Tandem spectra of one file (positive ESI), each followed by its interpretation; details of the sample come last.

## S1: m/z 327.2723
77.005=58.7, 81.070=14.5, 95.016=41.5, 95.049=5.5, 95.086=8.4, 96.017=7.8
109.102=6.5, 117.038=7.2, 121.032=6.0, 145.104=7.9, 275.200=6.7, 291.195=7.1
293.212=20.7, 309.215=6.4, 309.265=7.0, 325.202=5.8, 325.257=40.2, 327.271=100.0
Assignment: Fragments with one fitting formula: 109.102 C8H13+, 95.086 C7H11+, 81.070 C6H9+. Retention 318 s.

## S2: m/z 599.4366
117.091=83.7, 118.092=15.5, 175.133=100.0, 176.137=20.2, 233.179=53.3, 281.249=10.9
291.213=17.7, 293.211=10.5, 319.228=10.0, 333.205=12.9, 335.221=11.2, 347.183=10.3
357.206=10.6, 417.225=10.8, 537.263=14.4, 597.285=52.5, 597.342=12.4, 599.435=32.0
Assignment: Tentatively PPG (10), CC(O)COC(C)COC(C)COC(C)COC(C)COC(C)COC(C)COC(C)COC(C)COC(C)CO (C30H62O11, [M+H]+). Retention 315 s.

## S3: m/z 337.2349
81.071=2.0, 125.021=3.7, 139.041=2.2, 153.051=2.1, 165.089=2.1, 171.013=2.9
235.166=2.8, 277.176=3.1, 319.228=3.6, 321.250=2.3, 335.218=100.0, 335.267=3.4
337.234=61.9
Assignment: Ion formula probably C18H34NaO4+. Retention 321 s.

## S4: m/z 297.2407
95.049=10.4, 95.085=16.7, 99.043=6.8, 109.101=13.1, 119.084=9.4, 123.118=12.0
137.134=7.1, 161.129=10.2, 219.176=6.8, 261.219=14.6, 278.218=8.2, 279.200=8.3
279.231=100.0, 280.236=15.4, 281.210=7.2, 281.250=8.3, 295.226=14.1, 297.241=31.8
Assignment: Ion formula probably C18H33O3+. Confidence 0.85. Retention 318 s.
Peak formulas, by exact mass: 95.049: C6H7O+; 95.085: C7H11+; 99.043: C5H7O2+ (loss of C13H26O); 109.101: C8H13+ (loss of C10H20O3); 119.084: C9H11+ (loss of C9H22O3); 279.231: C18H31O2+ (loss of H2O); 281.210: C17H29O3+ (loss of CH4); 297.241: precursor

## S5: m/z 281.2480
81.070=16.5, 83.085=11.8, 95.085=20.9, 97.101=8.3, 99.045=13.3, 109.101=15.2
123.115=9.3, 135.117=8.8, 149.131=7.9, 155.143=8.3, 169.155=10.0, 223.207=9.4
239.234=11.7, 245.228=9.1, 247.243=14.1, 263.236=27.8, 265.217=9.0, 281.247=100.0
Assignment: Ion formula C18H33O2+; adduct and structure open. A better scan would help confirm this. Confidence 0.93. Retention 319 s.
Peak formulas, by exact mass: 81.070: C6H9+; 83.085: C6H11+ (loss of C12H22O2); 95.085: C7H11+ (loss of C11H22O2); 97.101: C7H13+ (loss of C11H20O2); 99.045: C5H7O2+ (loss of C13H26); 109.101: C8H13+ (loss of C10H20O2); 135.117: C10H15+ (loss of C8H18O2); 149.131: C11H17+ (loss of C7H16O2); 155.143: C10H19O+ (loss of C8H14O); 223.207: C15H27O+ (loss of C3H6O); 263.236: C18H31O+ (loss of H2O); 265.217: C17H29O2+ (loss of CH4); 281.247: precursor

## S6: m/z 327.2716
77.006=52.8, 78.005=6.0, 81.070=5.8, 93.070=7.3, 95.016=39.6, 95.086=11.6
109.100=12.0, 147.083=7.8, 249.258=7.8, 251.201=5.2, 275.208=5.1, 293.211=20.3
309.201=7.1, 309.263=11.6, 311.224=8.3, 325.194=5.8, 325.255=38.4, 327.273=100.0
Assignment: Fragments with one fitting formula: 95.086 C7H11+, 93.070 C7H9+, 81.070 C6H9+. Retention 320 s.

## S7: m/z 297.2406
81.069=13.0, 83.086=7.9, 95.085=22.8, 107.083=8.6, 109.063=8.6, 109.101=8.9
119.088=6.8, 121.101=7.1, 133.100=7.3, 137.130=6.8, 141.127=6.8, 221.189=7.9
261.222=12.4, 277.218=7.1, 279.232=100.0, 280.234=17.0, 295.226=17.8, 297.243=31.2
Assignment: C18H33O3+; most likely C18H32O3 as [M+H]+. No structure assigned. Confidence 0.83. Retention 314 s.
Peak formulas, by exact mass: 81.069: C6H9+; 83.086: C6H11+; 95.085: C7H11+; 109.101: C8H13+ (loss of C10H20O3); 121.101: C9H13+ (loss of C9H20O3); 133.100: C10H13+ (loss of C8H20O3); 141.127: C9H17O+ (loss of C9H16O2); 221.189: C15H25O+ (loss of C3H8O2); 261.222: C18H29O+ (loss of 2 H2O); 279.232: C18H31O2+ (loss of H2O); 297.243: precursor

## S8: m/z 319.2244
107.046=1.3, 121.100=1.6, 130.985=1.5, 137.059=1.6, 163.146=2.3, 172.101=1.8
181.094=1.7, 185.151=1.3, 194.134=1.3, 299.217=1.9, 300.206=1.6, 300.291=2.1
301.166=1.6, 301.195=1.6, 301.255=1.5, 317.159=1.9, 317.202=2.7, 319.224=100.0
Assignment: Ion formula probably C20H31O3+. A better scan would help confirm this. Retention 321 s.

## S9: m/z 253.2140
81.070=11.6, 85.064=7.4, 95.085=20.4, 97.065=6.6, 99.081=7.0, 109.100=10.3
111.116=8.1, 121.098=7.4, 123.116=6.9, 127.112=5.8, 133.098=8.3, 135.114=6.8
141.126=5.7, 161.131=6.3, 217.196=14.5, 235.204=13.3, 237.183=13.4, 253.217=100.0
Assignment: Ion formula C16H29O2+; adduct and structure open. Retention 318 s.

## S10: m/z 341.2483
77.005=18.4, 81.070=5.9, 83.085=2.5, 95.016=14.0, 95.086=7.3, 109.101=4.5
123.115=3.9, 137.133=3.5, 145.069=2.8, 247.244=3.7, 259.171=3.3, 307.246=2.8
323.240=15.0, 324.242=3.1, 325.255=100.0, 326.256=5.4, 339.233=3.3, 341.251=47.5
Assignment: C20H37O2S+; most likely C20H36O2S as [M+H]+. No structure assigned. Retention 321 s.

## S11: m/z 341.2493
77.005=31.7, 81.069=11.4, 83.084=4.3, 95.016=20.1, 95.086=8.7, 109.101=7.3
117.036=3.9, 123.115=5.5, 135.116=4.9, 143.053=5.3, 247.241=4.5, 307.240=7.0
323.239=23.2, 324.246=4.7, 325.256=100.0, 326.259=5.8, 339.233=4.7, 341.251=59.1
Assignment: C20H37O2S+; most likely C20H36O2S as [M+H]+. No structure assigned. Retention 314 s.

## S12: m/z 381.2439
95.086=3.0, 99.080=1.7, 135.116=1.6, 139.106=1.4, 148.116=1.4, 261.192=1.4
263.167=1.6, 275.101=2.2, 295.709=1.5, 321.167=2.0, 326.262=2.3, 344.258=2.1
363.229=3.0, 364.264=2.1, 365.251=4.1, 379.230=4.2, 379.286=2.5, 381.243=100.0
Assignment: Fragments with one fitting formula: 135.116 C10H15+, 95.086 C7H11+. Retention 317 s.

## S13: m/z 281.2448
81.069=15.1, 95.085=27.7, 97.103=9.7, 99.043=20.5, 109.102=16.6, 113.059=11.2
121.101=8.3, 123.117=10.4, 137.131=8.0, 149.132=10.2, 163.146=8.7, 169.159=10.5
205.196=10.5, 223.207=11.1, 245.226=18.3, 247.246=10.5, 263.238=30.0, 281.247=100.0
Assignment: Ion formula probably C18H33O2+. Confidence 0.80. Retention 316 s.
Peak formulas, by exact mass: 81.069: C6H9+; 95.085: C7H11+ (loss of C11H22O2); 99.043: C5H7O2+ (loss of C13H26); 109.102: C8H13+ (loss of C10H20O2); 113.059: C6H9O2+ (loss of C12H24); 121.101: C9H13+ (loss of C9H20O2); 123.117: C9H15+ (loss of C9H18O2); 137.131: C10H17+ (loss of C8H16O2); 149.132: C11H17+ (loss of C7H16O2); 169.159: C11H21O+ (loss of C7H12O); 245.226: C18H29+ (loss of 2 H2O); 263.238: C18H31O+ (loss of H2O); 281.247: precursor

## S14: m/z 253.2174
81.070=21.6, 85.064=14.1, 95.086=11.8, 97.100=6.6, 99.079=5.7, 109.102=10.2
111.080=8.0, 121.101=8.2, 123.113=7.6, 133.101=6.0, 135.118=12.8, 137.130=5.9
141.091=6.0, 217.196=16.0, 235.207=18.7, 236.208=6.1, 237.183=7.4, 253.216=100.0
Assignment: Ion formula probably C16H29O2+. Confidence 0.60. Retention 316 s.
Peak formulas, by exact mass: 81.070: C6H9+ (loss of C10H20O2); 85.064: C5H9O+ (loss of C11H20O); 95.086: C7H11+ (loss of C9H18O2); 97.100: C7H13+ (loss of C9H16O2); 109.102: C8H13+ (loss of C8H16O2); 111.080: C7H11O+ (loss of C9H18O); 121.101: C9H13+ (loss of C7H16O2); 133.101: C10H13+ (loss of C6H16O2); 141.091: C8H13O2+ (loss of C8H16); 237.183: C15H25O2+ (loss of CH4); 253.216: precursor

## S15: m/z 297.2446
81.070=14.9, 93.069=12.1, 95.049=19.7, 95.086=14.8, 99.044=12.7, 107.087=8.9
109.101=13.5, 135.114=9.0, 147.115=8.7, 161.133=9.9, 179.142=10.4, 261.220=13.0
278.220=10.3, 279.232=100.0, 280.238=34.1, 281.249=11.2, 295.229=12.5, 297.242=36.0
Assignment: C18H33O3+; most likely C18H32O3 as [M+H]+. No structure assigned. Confidence 0.83. Retention 319 s.
Peak formulas, by exact mass: 81.070: C6H9+; 93.069: C7H9+; 95.049: C6H7O+; 95.086: C7H11+; 99.044: C5H7O2+ (loss of C13H26O); 109.101: C8H13+ (loss of C10H20O3); 147.115: C11H15+ (loss of C7H18O3); 161.133: C12H17+ (loss of C6H16O3); 179.142: C12H19O+ (loss of C6H14O2); 261.220: C18H29O+ (loss of 2 H2O); 279.232: C18H31O2+ (loss of H2O); 297.242: precursor

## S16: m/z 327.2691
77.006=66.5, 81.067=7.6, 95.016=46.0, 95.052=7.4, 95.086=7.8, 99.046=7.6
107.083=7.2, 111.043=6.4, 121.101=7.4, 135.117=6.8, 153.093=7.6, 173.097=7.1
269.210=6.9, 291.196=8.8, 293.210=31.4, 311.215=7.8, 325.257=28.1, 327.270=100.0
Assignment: Fragments with one fitting formula: 135.117 C10H15+, 121.101 C9H13+, 95.086 C7H11+. Retention 315 s.

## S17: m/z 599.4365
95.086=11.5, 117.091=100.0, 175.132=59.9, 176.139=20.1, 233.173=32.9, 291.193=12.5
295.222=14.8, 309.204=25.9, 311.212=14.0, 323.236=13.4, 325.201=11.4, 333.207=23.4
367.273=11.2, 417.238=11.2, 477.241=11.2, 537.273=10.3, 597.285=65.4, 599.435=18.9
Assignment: Tentatively PPG (10), CC(O)COC(C)COC(C)COC(C)COC(C)COC(C)COC(C)COC(C)COC(C)COC(C)CO (C30H62O11, [M+H]+). Class: Organooxygen compounds. Confidence 0.54. Retention 314 s.
Ranked candidates for C30H62O11 [M+H]+: PPG (10), CC(O)COC(C)COC(C)COC(C)COC(C)COC(C)COC(C)COC(C)COC(C)COC(C)CO: 54%; CC(O)COC(C)COC(C)COC(C)COC(C)COCC(C)OCC(C)OCC(C)OCC(C)OCC(C)O: 20%; other: 26%
Peak formulas, by exact mass: 95.086: C7H11+; 117.091: C6H13O2+; 175.132: C9H19O3+; 233.173: C12H25O4+; 291.193: C18H27O3+; 309.204: C18H29O4+; 323.236: C23H31O+; 325.201: C18H29O5+; 599.435: precursor

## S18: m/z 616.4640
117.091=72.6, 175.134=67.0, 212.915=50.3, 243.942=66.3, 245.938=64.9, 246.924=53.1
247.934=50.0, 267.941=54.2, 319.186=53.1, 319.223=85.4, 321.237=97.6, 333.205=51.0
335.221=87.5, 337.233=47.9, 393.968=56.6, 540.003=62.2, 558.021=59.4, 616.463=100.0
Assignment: Ion formula probably C30H66NO11+. A better scan would help confirm this. Much of the strong signal is not assigned to this ion. Retention 314 s.

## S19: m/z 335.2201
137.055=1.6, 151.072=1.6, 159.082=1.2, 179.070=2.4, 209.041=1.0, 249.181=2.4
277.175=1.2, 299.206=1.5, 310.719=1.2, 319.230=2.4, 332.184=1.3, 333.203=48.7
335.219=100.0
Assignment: Ion formula C20H31O4+; adduct and structure open. A better scan would help confirm this. Retention 319 s.

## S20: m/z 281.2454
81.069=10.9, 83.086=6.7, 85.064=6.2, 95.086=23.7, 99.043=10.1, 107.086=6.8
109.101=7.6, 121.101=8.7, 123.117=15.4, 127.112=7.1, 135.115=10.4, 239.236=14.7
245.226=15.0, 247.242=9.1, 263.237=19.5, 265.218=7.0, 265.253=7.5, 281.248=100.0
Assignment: Ion formula probably C18H33O2+. A better scan would help confirm this. Confidence 0.78. Retention 318 s.
Peak formulas, by exact mass: 81.069: C6H9+; 83.086: C6H11+ (loss of C12H22O2); 85.064: C5H9O+ (loss of C13H24O); 95.086: C7H11+ (loss of C11H22O2); 99.043: C5H7O2+ (loss of C13H26); 107.086: C8H11+ (loss of C10H22O2); 109.101: C8H13+ (loss of C10H20O2); 121.101: C9H13+ (loss of C9H20O2); 123.117: C9H15+ (loss of C9H18O2); 127.112: C8H15O+ (loss of C10H18O); 239.236: C16H31O+ (loss of C2H2O); 245.226: C18H29+ (loss of 2 H2O); 263.237: C18H31O+ (loss of H2O); 281.248: precursor

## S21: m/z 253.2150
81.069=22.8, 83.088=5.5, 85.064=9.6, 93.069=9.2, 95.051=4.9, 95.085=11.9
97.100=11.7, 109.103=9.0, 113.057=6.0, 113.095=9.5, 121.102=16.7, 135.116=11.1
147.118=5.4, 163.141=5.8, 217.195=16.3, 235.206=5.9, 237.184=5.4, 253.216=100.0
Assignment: Ion formula probably C16H29O2+. Confidence 0.81. Retention 318 s.
Peak formulas, by exact mass: 81.069: C6H9+ (loss of C10H20O2); 85.064: C5H9O+ (loss of C11H20O); 93.069: C7H9+ (loss of C9H20O2); 95.085: C7H11+ (loss of C9H18O2); 113.095: C7H13O+ (loss of C9H16O); 121.102: C9H13+ (loss of C7H16O2); 135.116: C10H15+ (loss of C6H14O2); 217.195: C16H25+ (loss of 2 H2O); 235.206: C16H27O+ (loss of H2O); 237.184: C15H25O2+ (loss of CH4); 253.216: precursor

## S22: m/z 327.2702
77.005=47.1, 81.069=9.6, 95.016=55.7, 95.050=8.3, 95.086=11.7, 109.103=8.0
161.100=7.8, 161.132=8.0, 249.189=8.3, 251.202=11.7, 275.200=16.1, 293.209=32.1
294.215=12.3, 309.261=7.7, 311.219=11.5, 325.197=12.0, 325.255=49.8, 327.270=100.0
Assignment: Fragments with one fitting formula: 161.132 C12H17+, 95.086 C7H11+, 95.050 C6H7O+, 81.069 C6H9+. Retention 313 s.

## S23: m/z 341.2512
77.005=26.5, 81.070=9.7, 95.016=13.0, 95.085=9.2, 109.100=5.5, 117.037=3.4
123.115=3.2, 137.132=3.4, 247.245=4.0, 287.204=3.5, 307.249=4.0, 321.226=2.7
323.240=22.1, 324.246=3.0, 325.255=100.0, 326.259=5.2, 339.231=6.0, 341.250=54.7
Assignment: C20H37O2S+; most likely C20H36O2S as [M+H]+. No structure assigned. Retention 317 s.

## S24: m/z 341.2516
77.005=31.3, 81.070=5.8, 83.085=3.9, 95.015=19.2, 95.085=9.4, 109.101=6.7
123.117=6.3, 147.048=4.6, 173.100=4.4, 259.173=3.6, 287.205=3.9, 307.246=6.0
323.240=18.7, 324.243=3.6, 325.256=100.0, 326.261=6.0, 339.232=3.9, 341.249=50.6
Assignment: Ion formula probably C20H37O2S+. A better scan would help confirm this. Retention 320 s.

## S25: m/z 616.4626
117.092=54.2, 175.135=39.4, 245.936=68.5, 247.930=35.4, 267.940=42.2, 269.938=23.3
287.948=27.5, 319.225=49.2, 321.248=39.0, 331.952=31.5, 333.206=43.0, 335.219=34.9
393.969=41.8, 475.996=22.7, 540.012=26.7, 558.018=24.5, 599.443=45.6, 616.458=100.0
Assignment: Ion formula probably C30H66NO11+. A better scan would help confirm this. Much of the strong signal is not assigned to this ion. Retention 315 s.

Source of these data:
Mass spectrometer: maXis
Study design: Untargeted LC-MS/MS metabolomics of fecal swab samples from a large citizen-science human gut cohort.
Run type: blank
Dataset: AmericanGut3K dataset
MassIVE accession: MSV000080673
